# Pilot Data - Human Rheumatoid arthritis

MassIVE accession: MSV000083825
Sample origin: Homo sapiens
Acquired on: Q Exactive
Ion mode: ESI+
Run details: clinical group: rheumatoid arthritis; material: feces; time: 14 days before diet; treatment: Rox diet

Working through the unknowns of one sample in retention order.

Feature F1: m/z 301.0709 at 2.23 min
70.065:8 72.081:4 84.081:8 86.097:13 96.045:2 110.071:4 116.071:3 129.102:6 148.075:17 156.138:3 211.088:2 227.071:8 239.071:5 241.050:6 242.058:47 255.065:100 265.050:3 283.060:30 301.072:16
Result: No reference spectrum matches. Candidate ion formulas, none certain: C9H13N6O4S+ (score 0.79, explains 95%); C14H15ClN2NaO2+ (score 0.15, explains 89%). If right, neutral C9H12N6O4S, [M+H]+. Under C9H13N6O4S+: assigned ions: 283.060 C9H11N6O3S+, 255.065 C8H11N6O2S+, 241.050 C7H9N6O2S+, 239.071 C8H11N6OS+, 227.071 C7H11N6OS+, 129.102 C6H13N2O+, 84.081 C5H10N+, 72.081 C4H10N+, 70.065 C4H8N+. Mass differences fit H2O to 283.060, CH2O2 to 255.065.

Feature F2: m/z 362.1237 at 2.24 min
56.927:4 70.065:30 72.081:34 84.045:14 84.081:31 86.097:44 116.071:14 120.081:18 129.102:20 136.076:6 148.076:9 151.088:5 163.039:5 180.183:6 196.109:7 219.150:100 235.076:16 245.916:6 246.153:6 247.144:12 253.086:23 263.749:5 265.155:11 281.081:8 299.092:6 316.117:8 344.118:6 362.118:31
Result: Best ion formula, uncertain: C18H20NO7+. Confidence 0.67.
Annotated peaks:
  70.065 = C4H8N+
  72.081 = C4H10N+
  84.045 = C4H6NO+
  84.081 = C5H10N+
  86.097 = C5H12N+
  116.071 = C5H10NO2+
  120.081 = C8H10N+
  136.076 = C8H10NO+
  148.076 = C9H10NO+
  163.039 = C9H7O3+ (loss of C9H13NO4)
  235.076 = C16H11O2+ (loss of C2H9NO5)
  253.086 = C16H13O3+ (loss of C2H7NO4)
  281.081 = C17H13O4+ (loss of CH7NO3)
  299.092 = C17H15O5+ (loss of CH5NO2)
  316.117 = C17H18NO5+ (loss of CH2O2)

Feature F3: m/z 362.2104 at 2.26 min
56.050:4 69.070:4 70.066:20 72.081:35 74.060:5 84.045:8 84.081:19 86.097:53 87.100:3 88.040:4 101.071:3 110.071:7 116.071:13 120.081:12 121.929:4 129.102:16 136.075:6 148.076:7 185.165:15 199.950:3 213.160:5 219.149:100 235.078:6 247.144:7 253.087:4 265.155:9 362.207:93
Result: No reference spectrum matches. Candidate ion formulas, none certain: C16H32N3O4S+ (score 0.47, explains 94%). Low-mass fragments fit 129.102 C6H13N2O+, 120.081 C8H10N+, 116.071 C5H10NO2+, 110.071 C5H8N3+, 86.097 C5H12N+, 84.081 C5H10N+, 84.045 C4H6NO+, 72.081 C4H10N+, 70.066 C4H8N+. Commonly read as 86.097 (leucine or isoleucine immonium), 84.081 (lysine or pipecolate immonium), 70.066 (proline immonium), though other structures fit.

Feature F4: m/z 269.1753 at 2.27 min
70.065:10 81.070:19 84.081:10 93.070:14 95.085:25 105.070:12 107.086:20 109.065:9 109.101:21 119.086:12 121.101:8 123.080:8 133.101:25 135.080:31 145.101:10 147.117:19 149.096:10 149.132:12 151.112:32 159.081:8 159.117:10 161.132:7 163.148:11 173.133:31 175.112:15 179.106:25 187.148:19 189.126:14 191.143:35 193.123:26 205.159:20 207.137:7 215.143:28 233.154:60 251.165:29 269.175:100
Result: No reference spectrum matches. Formula: undetermined. Mass differences fit H2O to 251.165, 2 H2O to 233.154, 3 H2O to 215.143, CH2O2 + H2O to 205.159. Low-mass fragments fit 163.148 C12H19+, 161.132 C12H17+, 151.112 C10H15O+, 149.132 C11H17+, 149.096 C10H13O+, 147.117 C11H15+, 135.080 C9H11O+, 133.101 C10H13+, 123.080 C8H11O+, 121.101 C9H13+, 119.086 C9H11+, 109.101 C8H13+, 109.065 C7H9O+, 107.086 C8H11+, 105.070 C8H9+, 95.085 C7H11+, 93.070 C7H9+, 84.081 C5H10N+, 81.070 C6H9+, 70.065 C4H8N+. Commonly read as 84.081 (lysine or pipecolate immonium), 70.065 (proline immonium), though other structures fit.

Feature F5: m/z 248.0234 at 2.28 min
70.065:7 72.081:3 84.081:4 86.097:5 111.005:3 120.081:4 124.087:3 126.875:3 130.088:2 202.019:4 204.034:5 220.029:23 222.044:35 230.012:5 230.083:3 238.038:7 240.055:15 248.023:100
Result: Likely calcium adduct ion: CaC10H10NO4+. Confidence 0.82.

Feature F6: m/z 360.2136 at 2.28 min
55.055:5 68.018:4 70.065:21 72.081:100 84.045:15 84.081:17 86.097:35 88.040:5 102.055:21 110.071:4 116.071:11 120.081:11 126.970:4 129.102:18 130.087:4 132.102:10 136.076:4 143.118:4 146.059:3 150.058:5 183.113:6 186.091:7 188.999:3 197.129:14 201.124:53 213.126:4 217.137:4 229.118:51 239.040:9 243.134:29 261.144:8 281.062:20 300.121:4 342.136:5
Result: Ion C16H30N3O6+, likely [M+H]+ of C16H29N3O6; structure open. Confidence 0.95.
Annotated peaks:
  55.055 = C4H7+
  70.065 = C4H8N+
  72.081 = C4H10N+
  84.045 = C4H6NO+
  84.081 = C5H10N+
  86.097 = C5H12N+
  88.040 = C3H6NO2+
  102.055 = C4H8NO2+
  110.071 = C5H8N3+
  116.071 = C5H10NO2+
  120.081 = C8H10N+
  129.102 = C6H13N2O+
  132.102 = C6H14NO2+
  183.113 = C9H15N2O2+ (loss of C7H15NO4)
  186.091 = C12H12NO+ (loss of C4H18N2O5)
  197.129 = C10H17N2O2+ (loss of C6H13NO4)
  201.124 = C9H17N2O3+ (loss of C7H13NO3)
  229.118 = C10H17N2O4+ (loss of C6H13NO2)
  243.134 = C11H19N2O4+ (loss of C5H11NO2)
  261.144 = C11H21N2O5+ (loss of C5H9NO)
Candidates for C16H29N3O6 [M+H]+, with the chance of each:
  Val-Glu-Ile, CCC(C)C(NC(=O)C(CCC(=O)O)NC(=O)C(N)C(C)C)C(=O)O, p=0.07
  Glu-Val-Ile, CCC(C)C(NC(=O)C(NC(=O)C(N)CCC(=O)O)C(C)C)C(=O)O, p=0.03
  none of these, p=0.90

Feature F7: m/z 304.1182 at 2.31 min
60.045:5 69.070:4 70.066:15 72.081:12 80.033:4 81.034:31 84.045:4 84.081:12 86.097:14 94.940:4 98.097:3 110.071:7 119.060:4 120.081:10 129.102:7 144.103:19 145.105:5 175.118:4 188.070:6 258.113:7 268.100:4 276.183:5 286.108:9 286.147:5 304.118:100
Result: Best ion formula, uncertain: C16H18NO5+. Confidence 0.59.
Annotated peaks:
  60.045 = C2H6NO+
  69.070 = C5H9+
  70.066 = C4H8N+
  72.081 = C4H10N+
  81.034 = C5H5O+
  84.045 = C4H6NO+
  84.081 = C5H10N+
  86.097 = C5H12N+
  98.097 = C6H12N+
  120.081 = C8H10N+ (loss of C8H8O5)
  188.070 = C11H10NO2+ (loss of C5H8O3)
  258.113 = C15H16NO3+ (loss of CH2O2)
  286.108 = C16H16NO4+ (loss of H2O)
  304.118 = C16H18NO5+ (precursor)

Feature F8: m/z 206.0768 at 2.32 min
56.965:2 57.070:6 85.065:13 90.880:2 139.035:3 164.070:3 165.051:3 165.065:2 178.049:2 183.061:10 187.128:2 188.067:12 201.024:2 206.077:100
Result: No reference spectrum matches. Formula: undetermined. Mass differences fit H2O to 188.067.

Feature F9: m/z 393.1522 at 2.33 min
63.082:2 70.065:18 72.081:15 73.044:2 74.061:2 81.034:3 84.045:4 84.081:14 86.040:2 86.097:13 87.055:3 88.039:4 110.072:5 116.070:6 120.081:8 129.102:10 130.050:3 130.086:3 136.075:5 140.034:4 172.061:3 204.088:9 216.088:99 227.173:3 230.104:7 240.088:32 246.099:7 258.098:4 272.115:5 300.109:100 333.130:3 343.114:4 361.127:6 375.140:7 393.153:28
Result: Tentatively COC(=O)NC(C(=O)OC)C(O)Cc1c(C)nc2n(C)c3nc[nH]c3c(=O)n12 (C16H20N6O6, [M+H]+). Confidence 0.65.
Annotated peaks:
  70.065 = C4H8N+
  72.081 = C4H10N+
  84.045 = C4H6NO+
  84.081 = C5H10N+
  86.097 = C5H12N+
  88.039 = C3H6NO2+
  110.072 = C5H8N3+
  116.070 = C5H10NO2+
  120.081 = C8H10N+
  129.102 = C6H13N2O+
  136.075 = C8H10NO+
  204.088 = C9H10N5O+ (loss of C7H11NO5)
  216.088 = C10H10N5O+ (loss of C6H11NO5)
  230.104 = C11H12N5O+ (loss of C5H9NO5)
  240.088 = C12H10N5O+ (loss of C4H11NO5)
  246.099 = C11H12N5O2+ (loss of C5H9NO4)
  272.115 = C13H14N5O2+ (loss of C3H7NO4)
  300.109 = C14H14N5O3+ (loss of C2H7NO3)
  343.114 = C15H15N6O4+ (loss of CH6O2)
  361.127 = C15H17N6O5+ (loss of CH4O)
  393.153 = C16H21N6O6+ (precursor)
Candidates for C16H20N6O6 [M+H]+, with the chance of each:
  COC(=O)NC(C(=O)OC)C(O)Cc1c(C)nc2n(C)c3nc[nH]c3c(=O)n12, p=0.65
  none of these, p=0.35

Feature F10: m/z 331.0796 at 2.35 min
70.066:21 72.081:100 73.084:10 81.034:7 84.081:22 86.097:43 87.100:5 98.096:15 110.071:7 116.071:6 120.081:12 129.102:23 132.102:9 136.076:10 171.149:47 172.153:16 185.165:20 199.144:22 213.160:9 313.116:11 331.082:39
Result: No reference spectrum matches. Formula: undetermined. Low-mass fragments fit 136.076 C8H10NO+, 129.102 C6H13N2O+, 120.081 C8H10N+, 116.071 C5H10NO2+, 110.071 C5H8N3+, 98.096 C6H12N+, 86.097 C5H12N+, 84.081 C5H10N+, 81.034 C5H5O+, 72.081 C4H10N+, 70.066 C4H8N+. Commonly read as 86.097 (leucine or isoleucine immonium), 84.081 (lysine or pipecolate immonium), 70.066 (proline immonium), though other structures fit.

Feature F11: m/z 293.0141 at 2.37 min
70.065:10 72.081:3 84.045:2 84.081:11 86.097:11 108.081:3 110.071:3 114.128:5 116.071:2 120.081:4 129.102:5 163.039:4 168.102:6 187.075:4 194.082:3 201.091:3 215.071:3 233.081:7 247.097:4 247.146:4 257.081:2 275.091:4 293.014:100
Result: The ion is C9H10N4NaO2S2+. Another ion of the same compound would help confirm this.

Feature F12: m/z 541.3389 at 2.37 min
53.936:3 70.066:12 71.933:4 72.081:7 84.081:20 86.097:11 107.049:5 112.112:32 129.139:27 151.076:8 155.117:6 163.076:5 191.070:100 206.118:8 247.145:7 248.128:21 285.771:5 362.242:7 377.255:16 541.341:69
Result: Ion C30H45N4O5+, likely [M+H]+ of C30H44N4O5; structure open. Confidence 0.88.
Annotated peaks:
  70.066 = C4H8N+
  72.081 = C4H10N+
  84.081 = C5H10N+
  86.097 = C5H12N+
  107.049 = C7H7O+
  112.112 = C7H14N+
  129.139 = C7H17N2+
  151.076 = C9H11O2+
  155.117 = C8H15N2O+
  163.076 = C10H11O2+
  191.070 = C11H11O3+
  206.118 = C12H16NO2+
  248.128 = C14H18NO3+
  377.255 = C20H33N4O3+ (loss of C10H12O2)
  541.341 = C30H45N4O5+ (precursor)

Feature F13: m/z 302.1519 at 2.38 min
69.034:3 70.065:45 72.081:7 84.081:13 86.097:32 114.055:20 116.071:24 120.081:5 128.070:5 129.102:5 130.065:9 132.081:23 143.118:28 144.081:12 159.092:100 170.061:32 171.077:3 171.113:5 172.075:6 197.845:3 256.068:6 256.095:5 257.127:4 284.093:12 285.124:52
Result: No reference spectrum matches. Formula: undetermined. Low-mass fragments fit 171.113 C8H15N2O2+, 159.092 C10H11N2+, 144.081 C10H10N+, 143.118 C7H15N2O+, 132.081 C9H10N+, 130.065 C9H8N+, 116.071 C5H10NO2+, 114.055 C5H8NO2+, 86.097 C5H12N+, 84.081 C5H10N+, 72.081 C4H10N+, 70.065 C4H8N+. Commonly read as 159.092 (tryptophan immonium), 86.097 (leucine or isoleucine immonium), 70.065 (proline immonium), though other structures fit.

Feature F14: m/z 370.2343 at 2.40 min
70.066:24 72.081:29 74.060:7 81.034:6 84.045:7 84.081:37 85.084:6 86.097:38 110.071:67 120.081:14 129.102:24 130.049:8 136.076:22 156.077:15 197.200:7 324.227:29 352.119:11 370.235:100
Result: Best ion formula, uncertain: C18H32N3O5+. This scan alone may not settle the call. Confidence 0.80.
Annotated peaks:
  70.066 = C4H8N+
  72.081 = C4H10N+
  74.060 = C3H8NO+
  81.034 = C5H5O+
  84.045 = C4H6NO+
  84.081 = C5H10N+
  86.097 = C5H12N+
  110.071 = C5H8N3+
  120.081 = C8H10N+
  129.102 = C6H13N2O+
  130.049 = C5H8NO3+
  136.076 = C8H10NO+
  156.077 = C6H10N3O2+
  197.200 = C12H25N2+ (loss of C6H7NO5)
  324.227 = C17H30N3O3+ (loss of CH2O2)
  370.235 = C18H32N3O5+ (precursor)

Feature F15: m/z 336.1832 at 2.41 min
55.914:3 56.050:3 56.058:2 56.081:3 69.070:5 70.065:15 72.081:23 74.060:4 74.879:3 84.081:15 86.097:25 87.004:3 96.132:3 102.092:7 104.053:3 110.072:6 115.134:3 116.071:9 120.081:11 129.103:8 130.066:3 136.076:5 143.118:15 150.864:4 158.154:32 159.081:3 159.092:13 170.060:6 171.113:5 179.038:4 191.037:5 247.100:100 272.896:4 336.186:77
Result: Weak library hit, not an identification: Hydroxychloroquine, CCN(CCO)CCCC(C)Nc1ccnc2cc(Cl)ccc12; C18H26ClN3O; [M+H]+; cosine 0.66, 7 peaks. Candidate ion formulas, none certain: C18H27ClN3O+ (score 0.15, explains 87%); C15H30NO5S+ (score 0.14, explains 76%). Low-mass fragments fit 159.092 C10H11N2+, 158.154 C9H20NO+, 143.118 C7H15N2O+, 129.103 C6H13N2O+, 120.081 C8H10N+, 116.071 C5H10NO2+, 102.092 C5H12NO+, 86.097 C5H12N+, 84.081 C5H10N+, 72.081 C4H10N+, 70.065 C4H8N+. Commonly read as 86.097 (leucine or isoleucine immonium), 70.065 (proline immonium), though other structures fit.

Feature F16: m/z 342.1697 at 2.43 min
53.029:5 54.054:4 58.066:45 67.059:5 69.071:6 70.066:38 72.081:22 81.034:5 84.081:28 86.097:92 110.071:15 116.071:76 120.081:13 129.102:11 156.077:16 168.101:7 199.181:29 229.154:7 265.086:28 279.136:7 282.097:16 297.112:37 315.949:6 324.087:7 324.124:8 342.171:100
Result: Ion C20H24NO4+, likely [M]+ of C20H24NO4; structure open. Confidence 0.84.
Annotated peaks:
  58.066 = C3H8N+
  69.071 = C5H9+
  70.066 = C4H8N+
  72.081 = C4H10N+
  81.034 = C5H5O+
  84.081 = C5H10N+
  86.097 = C5H12N+
  116.071 = C5H10NO2+
  120.081 = C8H10N+
  265.086 = C17H13O3+ (loss of C3H11NO)
  297.112 = C18H17O4+ (loss of C2H7N)
  342.171 = C20H24NO4+ (precursor)
Candidates, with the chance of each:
  Magnoflorine, COc1cc2c3c(c1[O-])-c1c(ccc(OC)c1O)CC3[N+](C)(C)CC2 as [M]+, p=0.11
  COc1cc2c(cc1O)CC1c3c(cc(O)c(OC)c3-2)CC[N+]1(C)C as [M]+, p=0.07
  CCN1CCc2cc(OC)c(O)c3c2C1Cc1cc(O)c(OC)cc1-3 as [M+H]+, p=0.06
  COc1ccc2c(c1O)-c1c(OC)c(O)cc3c1C(C2)[N+](C)(C)CC3 as [M]+, p=0.05
  COc1cc2c3c(c1O)-c1c(ccc(O)c1OC)CC3[N+](C)(C)CC2 as [M]+, p=0.04
  none of these, p=0.67
